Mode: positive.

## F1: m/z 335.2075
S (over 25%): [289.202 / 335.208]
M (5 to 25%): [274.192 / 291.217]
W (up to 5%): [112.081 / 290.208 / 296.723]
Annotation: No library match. Candidate ion formulas, none certain: C17H27N4O3+ (75% of fragment height); C16H31O7+ (59% of fragment height). Top candidate: [M+H]+ of C17H26N4O3. Under C17H27N4O3+: fragments: 291.217 C16H27N4O+, 289.202 C16H25N4O+, 274.192 C16H24N3O+. Losses from the precursor: CH2O2 to 289.202. It comes off at 138 s.

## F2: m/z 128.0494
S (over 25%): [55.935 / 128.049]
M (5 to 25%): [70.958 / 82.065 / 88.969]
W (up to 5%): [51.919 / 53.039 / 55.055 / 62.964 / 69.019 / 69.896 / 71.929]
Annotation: The ion is C9H6N+. This ion alone may not settle the call. It comes off at 139 s.

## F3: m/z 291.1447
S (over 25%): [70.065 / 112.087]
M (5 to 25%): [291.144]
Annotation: Best ion formula, uncertain: C14H19N4O3+. A better scan would help confirm this. (p = 0.70). It comes off at 140 s.
Peaks:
  291.144 C14H19N4O3+ precursor
  112.087 C5H10N3+
  70.065 C4H8N+

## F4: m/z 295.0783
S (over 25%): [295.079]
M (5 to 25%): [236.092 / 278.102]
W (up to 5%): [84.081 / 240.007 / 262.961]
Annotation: Best ion formula, uncertain: C10H19N2O4S2+. A better scan would help confirm this. It comes off at 140 s.

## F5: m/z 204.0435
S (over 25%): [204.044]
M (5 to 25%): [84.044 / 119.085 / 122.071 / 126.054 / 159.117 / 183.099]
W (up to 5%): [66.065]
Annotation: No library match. No formula scored well. Fragments with one fitting formula: 122.071 C6H8N3+, 84.044 C4H6NO+. Commonly read as 84.044 (glutamate or glutamine fragment), though other structures fit. It comes off at 143 s.

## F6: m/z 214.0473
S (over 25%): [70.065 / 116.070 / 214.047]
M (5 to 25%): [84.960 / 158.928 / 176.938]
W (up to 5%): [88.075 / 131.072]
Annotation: Best ion formula, uncertain: C10H9NNaO3+. This ion alone may not settle the call. It comes off at 144 s.

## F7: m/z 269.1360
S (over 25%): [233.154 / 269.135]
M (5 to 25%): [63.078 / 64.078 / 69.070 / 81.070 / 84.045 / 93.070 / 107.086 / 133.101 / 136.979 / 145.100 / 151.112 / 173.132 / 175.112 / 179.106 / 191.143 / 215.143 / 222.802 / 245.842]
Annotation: Best ion formula, uncertain: C12H22NaO5+. This ion alone may not settle the call. It comes off at 145 s.

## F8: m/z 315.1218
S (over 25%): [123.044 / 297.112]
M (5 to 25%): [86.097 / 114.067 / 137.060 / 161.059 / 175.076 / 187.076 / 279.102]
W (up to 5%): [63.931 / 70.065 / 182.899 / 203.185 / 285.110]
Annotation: Likely formula C18H18O5 ([M+H]+, ion C18H19O5+). (p = 0.75). It comes off at 145 s.
Peaks:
  297.112 C18H17O4+ (H2O lost)
  279.102 C18H15O3+ (2 H2O lost)
  187.076 C12H11O2+
  175.076 C11H11O2+
  161.059 C10H9O2+
  137.060 C8H9O2+
  123.044 C7H7O2+

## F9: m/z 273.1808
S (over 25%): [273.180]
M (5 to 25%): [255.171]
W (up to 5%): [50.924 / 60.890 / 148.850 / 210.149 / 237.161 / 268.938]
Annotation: Best ion formula, uncertain: C13H25N2O4+. (p = 0.72). It comes off at 146 s.
Possible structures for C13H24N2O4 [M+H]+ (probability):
  1,3-bis(2-hydroxybutyl)-5,5-dimethylimidazolidine-2,4-dione, CCC(O)CN1C(=O)N(CC(O)CC)C(C)(C)C1=O (0.20)
  CCCN=C1NC2C(CC(C(C)(C)O)C(O)C2O)O1 (0.09)
  CCCCCC1(C)C(=O)N(CCO)C(=O)N1CCO (0.03)
  not listed (0.68)
Peaks:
  273.180 C13H25N2O4+ precursor
  255.171 C13H23N2O3+ (H2O lost)
  237.161 C13H21N2O2+ (2 H2O lost)
  210.149 C12H20NO2+ (CH5NO2 lost)

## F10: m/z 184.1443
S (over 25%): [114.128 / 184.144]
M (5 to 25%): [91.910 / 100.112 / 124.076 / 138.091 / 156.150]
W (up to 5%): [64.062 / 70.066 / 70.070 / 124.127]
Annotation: Likely formula C9H17N3O ([M+H]+, ion C9H18N3O+). Class: Carboxylic acids and derivatives. (p = 0.86). It comes off at 147 s.
Possible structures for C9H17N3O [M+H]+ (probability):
  CCCCCC1C(=O)N=C(N)N1C (in silico) (0.16)
  not listed (0.84)
Peaks:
  184.144 C9H18N3O+ precursor
  156.150 C8H18N3+ (CO lost)
  138.091 C8H12NO+ (CH6N2 lost)
  124.076 C7H10NO+ (C2H8N2 lost)
  114.128 C7H16N+ (C2H2N2O lost)
  100.112 C6H14N+ (C3H4N2O lost)
  70.066 C4H8N+

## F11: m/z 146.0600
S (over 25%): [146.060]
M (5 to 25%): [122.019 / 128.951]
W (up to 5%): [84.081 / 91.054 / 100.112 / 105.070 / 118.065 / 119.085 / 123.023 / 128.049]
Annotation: Best ion formula, uncertain: C9H8NO+. It comes off at 153 s.

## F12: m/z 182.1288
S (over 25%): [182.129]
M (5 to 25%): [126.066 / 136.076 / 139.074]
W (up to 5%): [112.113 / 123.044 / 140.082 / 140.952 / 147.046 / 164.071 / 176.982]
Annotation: Likely formula C9H15N3O ([M+H]+, ion C9H16N3O+). (p = 0.71). It comes off at 154 s.
Peaks:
  182.129 C9H16N3O+ precursor
  140.082 C6H10N3O+ (C3H6 lost)
  139.074 C6H9N3O+•
  136.076 C8H10NO+ (CH6N2 lost)
  126.066 C5H8N3O+ (C4H8 lost)
  112.113 C7H14N+ (C2H2N2O lost)

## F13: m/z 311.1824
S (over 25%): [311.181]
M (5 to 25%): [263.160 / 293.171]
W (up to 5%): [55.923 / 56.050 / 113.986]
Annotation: Best ion formula, uncertain: C15H28NaO5+. (p = 0.64). It comes off at 155 s.
Peaks:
  311.181 C15H28NaO5+ precursor
  293.171 C15H26NaO4+ (H2O lost)

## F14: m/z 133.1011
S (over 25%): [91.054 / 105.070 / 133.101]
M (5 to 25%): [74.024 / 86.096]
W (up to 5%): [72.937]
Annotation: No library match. No formula scored well. Losses from the precursor: C2H4 to 105.070, C3H6 to 91.054. Fragments with one fitting formula: 105.070 C8H9+, 91.054 C7H7+. Commonly read as 91.054 (benzyl or tropylium), though other structures fit. It comes off at 158 s.

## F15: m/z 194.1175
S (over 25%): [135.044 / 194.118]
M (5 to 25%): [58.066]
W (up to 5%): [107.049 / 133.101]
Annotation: Tentatively (4-carboxyphenyl)methyl-trimethylazanium, C[N+](C)(C)Cc1ccc(C(=O)O)cc1 (C11H16NO2, [M]+). (p = 0.57). It comes off at 159 s.
Possible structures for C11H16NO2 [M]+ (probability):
  (4-carboxyphenyl)methyl-trimethylazanium, C[N+](C)(C)Cc1ccc(C(=O)O)cc1 (0.57)
  (3-carboxyphenyl)methyl-trimethylazanium, C[N+](C)(C)Cc1cccc(C(=O)O)c1 (0.06)
  not listed (0.37)
Peaks:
  194.118 C11H16NO2+ precursor
  135.044 C8H7O2+ (C3H9N lost)
  133.101 C10H13+ (CH3NO2 lost)
  107.049 C7H7O+ (C4H9NO lost)
  58.066 C3H8N+

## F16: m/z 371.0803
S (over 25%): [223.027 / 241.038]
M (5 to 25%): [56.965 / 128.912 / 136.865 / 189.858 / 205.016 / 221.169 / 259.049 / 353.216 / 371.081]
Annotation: Reads as metal adduct ion. (p = 0.79). It comes off at 159 s.

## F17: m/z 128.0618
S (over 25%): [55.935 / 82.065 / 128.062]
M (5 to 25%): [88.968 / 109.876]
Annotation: Reads as inorganic or metal-containing ion. A better scan would help confirm this. (p = 0.78). It comes off at 165 s.

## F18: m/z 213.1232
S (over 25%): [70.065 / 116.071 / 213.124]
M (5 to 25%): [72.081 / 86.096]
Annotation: [M+H]+ of C10H16N2O3; a weak lead is Pro-Pro, O=C(O)C1CCCN1C(=O)C1CCCN1 or something close to it. Class: Carboxylic acids and derivatives. (p = 0.60). It comes off at 168 s.
Possible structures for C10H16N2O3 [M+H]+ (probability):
  Pro-Pro, O=C(O)C1CCCN1C(=O)C1CCCN1 (0.60)
  not listed (0.40)
Peaks:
  213.124 C10H17N2O3+ precursor
  116.071 C5H10NO2+ (C5H7NO lost)
  86.096 C5H12N+
  72.081 C4H10N+
  70.065 C4H8N+

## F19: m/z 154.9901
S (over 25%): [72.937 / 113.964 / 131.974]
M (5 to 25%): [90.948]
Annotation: Reads as inorganic or metal-containing ion. (p = 0.80). It comes off at 168 s.

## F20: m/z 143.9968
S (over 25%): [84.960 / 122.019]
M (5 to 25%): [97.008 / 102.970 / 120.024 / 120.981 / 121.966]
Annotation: Reads as inorganic or metal-containing ion. A better scan would help confirm this. (p = 0.78). It comes off at 171 s.

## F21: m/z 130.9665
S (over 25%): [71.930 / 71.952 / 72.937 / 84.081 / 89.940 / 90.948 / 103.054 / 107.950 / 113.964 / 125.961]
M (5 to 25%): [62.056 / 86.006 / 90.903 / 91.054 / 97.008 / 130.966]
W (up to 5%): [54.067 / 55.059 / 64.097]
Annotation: Reads as inorganic or metal-containing ion. (p = 0.80). It comes off at 175 s.

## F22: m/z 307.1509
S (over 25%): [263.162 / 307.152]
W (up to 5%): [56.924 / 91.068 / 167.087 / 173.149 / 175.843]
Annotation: Best ion formula, uncertain: C15H24NaO5+. (p = 0.86). It comes off at 178 s.
Peaks:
  307.152 C15H24NaO5+ precursor
  263.162 C14H24NaO3+ (CO2 lost)

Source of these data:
Source: Mus musculus
MS platform: Q Exactive
Preparation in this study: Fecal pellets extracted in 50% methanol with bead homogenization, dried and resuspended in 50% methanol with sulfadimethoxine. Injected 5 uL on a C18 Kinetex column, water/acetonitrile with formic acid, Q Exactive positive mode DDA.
Latitude and longitude as deposited: 40.10 N, 107.25 W
Method: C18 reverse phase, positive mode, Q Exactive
Time: day 62
Treatment: vehicle (borate-buffered saline)
Setting: chronic disruption of rhythms
Social defeat: SD
Strain: C57BL/6N
Material: feces
Data set: ONR Primary - Stool
Keywords: GNPS, stool, sleep, metabolomics
Repository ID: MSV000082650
